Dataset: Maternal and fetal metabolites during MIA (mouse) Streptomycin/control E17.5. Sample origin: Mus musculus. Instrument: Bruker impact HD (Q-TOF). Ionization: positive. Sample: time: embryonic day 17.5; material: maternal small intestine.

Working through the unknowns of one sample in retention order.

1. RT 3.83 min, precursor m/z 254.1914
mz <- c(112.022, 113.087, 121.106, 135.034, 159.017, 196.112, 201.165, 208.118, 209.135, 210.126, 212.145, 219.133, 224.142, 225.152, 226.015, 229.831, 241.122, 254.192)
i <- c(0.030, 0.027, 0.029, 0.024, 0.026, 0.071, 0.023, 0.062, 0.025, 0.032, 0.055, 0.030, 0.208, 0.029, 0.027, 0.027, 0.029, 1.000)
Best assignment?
Ion formula probably C18H24N+. A better scan would help confirm this.

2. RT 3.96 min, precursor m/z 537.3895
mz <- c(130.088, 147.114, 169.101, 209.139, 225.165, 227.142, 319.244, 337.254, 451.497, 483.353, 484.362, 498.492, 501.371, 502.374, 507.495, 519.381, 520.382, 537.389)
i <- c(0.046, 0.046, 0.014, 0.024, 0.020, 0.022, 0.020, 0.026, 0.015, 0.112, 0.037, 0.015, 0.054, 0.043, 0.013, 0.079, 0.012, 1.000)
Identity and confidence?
The ion is C30H53N2O6+. A better scan would help confirm this.

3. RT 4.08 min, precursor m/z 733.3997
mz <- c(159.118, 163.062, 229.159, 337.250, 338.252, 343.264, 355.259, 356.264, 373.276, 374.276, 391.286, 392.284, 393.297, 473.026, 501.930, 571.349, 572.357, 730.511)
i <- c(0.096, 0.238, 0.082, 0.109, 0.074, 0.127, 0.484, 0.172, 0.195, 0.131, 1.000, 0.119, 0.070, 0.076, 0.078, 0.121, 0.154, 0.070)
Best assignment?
Mass differences fit C6H10O5 to 571.349.

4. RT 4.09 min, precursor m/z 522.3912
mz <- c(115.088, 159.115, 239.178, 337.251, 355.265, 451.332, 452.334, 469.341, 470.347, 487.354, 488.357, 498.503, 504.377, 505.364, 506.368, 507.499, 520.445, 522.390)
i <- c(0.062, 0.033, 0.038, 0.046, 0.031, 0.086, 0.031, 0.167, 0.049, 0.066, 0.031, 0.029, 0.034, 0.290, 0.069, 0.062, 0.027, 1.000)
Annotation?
Mass differences fit NH3 to 505.364, H2O + NH3 to 487.354.

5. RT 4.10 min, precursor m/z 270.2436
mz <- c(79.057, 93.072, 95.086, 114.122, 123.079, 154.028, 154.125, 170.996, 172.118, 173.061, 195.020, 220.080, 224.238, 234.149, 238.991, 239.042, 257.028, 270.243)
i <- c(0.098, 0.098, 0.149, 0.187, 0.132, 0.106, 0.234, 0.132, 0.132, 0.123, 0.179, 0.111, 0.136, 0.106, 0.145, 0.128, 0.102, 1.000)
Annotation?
Ion formula probably C16H32NO2+. Much of the strong signal is not assigned to this ion.

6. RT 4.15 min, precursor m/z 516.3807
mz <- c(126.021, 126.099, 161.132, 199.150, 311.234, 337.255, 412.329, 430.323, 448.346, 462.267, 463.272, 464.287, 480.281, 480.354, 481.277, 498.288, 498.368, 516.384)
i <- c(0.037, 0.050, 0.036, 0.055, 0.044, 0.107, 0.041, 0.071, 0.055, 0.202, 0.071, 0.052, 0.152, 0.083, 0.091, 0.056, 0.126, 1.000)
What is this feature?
Mass differences fit H2O to 498.368. Low-mass fragments fit 161.132 C12H17+.

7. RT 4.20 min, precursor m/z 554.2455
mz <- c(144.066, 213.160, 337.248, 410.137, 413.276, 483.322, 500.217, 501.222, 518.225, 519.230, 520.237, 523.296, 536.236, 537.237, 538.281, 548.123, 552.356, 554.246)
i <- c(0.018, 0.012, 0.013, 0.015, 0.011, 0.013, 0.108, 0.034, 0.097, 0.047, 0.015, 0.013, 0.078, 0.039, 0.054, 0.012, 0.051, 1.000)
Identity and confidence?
Mass differences fit H2O to 536.236, 2 H2O to 518.225. Low-mass fragments fit 144.066 C6H10NO3+. Formula candidates: C30H34F2N3O5+ (score 0.17, explains 58%).

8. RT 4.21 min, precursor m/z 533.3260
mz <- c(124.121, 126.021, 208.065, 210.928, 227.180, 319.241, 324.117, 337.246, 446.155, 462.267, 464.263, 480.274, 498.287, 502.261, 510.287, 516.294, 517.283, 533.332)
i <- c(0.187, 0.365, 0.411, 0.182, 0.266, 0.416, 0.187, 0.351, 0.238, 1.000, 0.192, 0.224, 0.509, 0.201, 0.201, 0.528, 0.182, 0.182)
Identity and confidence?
[M+NH4]+ of C26H45NO7S; a weak lead is Taurocholic acid, CC(CCC(=O)NCCS(=O)(=O)O)C1CCC2C3C(O)CC4CC(O)CCC4(C)C3CC(O)C12C or something close to it.

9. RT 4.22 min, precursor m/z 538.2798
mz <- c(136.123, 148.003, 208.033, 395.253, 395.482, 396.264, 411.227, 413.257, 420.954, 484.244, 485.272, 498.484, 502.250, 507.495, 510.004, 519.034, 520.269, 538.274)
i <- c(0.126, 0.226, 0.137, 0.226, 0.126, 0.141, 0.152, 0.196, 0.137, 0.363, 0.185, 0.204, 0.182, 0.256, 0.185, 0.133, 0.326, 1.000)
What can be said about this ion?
Mass differences fit H2O to 520.269.

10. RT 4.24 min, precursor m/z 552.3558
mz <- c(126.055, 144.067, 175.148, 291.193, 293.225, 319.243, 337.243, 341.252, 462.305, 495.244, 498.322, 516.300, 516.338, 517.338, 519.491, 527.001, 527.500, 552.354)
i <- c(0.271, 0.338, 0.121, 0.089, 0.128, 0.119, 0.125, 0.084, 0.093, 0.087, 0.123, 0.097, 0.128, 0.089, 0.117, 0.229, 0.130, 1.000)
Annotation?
Mass differences fit 3 H2O to 498.322. Low-mass fragments fit 126.055 C6H8NO2+.

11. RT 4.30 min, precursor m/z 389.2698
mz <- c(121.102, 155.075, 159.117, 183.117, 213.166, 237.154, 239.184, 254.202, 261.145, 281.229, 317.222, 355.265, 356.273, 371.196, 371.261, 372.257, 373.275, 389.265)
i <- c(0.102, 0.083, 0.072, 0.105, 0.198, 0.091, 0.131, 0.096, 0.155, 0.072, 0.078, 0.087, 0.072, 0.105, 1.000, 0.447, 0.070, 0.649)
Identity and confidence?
Low-mass fragments fit 159.117 C12H15+, 121.102 C9H13+.

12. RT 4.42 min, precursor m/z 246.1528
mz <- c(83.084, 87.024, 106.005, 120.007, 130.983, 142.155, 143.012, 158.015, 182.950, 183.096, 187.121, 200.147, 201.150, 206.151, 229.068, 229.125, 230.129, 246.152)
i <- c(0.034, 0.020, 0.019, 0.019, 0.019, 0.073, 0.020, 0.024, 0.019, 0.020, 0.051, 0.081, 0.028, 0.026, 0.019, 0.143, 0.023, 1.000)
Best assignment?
Ion formula probably C12H24NO2S+.

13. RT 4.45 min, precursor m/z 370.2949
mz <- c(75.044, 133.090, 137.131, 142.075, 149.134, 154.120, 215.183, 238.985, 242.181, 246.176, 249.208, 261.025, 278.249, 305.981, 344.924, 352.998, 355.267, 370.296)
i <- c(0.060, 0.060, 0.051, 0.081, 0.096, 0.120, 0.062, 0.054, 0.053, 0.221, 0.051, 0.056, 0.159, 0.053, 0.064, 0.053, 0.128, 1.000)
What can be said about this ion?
Ion formula probably C21H40NO4+. A better scan would help confirm this.

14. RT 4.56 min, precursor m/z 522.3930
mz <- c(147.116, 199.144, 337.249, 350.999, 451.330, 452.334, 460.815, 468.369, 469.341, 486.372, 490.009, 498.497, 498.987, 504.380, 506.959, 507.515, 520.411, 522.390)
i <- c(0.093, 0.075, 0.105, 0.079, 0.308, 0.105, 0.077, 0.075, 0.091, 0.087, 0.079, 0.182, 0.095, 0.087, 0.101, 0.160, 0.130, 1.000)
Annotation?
Mass differences fit 2 H2O to 486.372. Low-mass fragments fit 147.116 C11H15+.

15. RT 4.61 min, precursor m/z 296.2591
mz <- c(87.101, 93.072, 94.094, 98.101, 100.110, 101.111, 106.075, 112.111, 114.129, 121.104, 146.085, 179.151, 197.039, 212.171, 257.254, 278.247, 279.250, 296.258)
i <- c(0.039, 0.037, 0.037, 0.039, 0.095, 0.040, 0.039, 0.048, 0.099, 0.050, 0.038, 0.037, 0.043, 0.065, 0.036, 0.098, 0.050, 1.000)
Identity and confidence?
Ion formula probably C18H34NO2+.

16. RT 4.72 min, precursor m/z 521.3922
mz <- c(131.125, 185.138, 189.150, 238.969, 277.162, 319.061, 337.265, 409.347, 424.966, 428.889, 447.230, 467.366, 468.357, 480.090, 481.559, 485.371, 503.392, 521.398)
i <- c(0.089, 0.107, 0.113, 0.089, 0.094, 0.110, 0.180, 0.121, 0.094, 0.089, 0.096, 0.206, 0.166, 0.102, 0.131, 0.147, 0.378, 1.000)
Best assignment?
Mass differences fit 2 H2O to 485.371.

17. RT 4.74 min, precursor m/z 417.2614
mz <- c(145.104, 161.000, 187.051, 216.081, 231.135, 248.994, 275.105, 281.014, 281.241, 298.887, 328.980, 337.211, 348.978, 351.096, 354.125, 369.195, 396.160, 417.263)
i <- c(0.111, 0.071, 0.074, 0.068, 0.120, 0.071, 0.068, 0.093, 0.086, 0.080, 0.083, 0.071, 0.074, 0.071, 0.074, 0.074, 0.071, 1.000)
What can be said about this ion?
Ion formula probably C23H38NaO5+. Another ion of the same compound would help confirm this.

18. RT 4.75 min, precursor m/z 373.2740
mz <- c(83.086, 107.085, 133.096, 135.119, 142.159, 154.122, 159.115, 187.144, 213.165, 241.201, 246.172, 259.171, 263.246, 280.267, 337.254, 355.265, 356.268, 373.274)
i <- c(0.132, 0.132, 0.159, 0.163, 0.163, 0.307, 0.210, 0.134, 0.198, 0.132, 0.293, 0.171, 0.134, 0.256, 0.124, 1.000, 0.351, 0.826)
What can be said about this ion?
The ion is C24H37O3+.

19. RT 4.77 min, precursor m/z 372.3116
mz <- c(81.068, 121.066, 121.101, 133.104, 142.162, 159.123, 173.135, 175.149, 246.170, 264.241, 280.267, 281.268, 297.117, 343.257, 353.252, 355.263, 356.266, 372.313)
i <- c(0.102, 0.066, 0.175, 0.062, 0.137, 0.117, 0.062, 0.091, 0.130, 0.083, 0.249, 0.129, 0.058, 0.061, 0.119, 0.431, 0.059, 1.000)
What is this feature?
Ion formula probably C21H42NO4+.

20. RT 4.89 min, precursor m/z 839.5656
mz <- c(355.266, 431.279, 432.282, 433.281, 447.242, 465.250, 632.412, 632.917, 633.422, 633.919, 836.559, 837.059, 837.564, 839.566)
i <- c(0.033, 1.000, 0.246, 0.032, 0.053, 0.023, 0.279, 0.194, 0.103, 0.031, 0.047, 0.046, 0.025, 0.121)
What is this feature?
Ion formula probably C48H80NaO10+. Another ion of the same compound would help confirm this.

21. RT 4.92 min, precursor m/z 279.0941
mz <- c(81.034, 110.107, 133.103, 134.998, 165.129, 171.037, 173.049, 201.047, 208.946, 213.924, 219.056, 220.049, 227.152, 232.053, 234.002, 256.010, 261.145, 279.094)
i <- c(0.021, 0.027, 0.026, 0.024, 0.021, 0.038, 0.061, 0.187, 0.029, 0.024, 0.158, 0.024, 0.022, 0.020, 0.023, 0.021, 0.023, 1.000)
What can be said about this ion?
Likely Triphenylphosphine oxide, O=P(c1ccccc1)(c1ccccc1)c1ccccc1 (C18H15OP, [M+H]+).

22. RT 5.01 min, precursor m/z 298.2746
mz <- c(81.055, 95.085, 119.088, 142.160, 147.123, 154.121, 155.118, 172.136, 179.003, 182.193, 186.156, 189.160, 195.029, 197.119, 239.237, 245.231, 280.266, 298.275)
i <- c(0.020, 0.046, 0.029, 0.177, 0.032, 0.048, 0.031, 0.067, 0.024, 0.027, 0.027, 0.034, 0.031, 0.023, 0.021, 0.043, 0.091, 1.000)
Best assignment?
The ion is C18H36NO2+.

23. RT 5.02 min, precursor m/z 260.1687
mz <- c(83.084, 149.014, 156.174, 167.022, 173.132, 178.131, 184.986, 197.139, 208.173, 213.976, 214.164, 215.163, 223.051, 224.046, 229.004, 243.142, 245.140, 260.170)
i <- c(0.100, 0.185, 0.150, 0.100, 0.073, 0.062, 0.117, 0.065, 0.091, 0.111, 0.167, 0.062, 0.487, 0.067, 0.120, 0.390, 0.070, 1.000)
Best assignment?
Mass differences fit NH3 to 243.142.

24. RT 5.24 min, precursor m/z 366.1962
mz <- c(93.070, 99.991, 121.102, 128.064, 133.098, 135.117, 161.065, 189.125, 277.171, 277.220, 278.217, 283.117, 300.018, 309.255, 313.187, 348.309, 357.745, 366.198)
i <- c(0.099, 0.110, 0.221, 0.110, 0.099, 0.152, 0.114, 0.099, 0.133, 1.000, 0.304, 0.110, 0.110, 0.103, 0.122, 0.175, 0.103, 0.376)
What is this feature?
Low-mass fragments fit 135.117 C10H15+, 93.070 C7H9+.

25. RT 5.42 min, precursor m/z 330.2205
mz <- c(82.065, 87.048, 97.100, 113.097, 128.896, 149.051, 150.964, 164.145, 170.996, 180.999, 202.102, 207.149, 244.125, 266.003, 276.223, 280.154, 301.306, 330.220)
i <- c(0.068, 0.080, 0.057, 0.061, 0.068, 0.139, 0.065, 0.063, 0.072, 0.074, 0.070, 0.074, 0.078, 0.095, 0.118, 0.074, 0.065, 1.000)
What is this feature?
Low-mass fragments fit 113.097 C7H13O+, 82.065 C5H8N+.
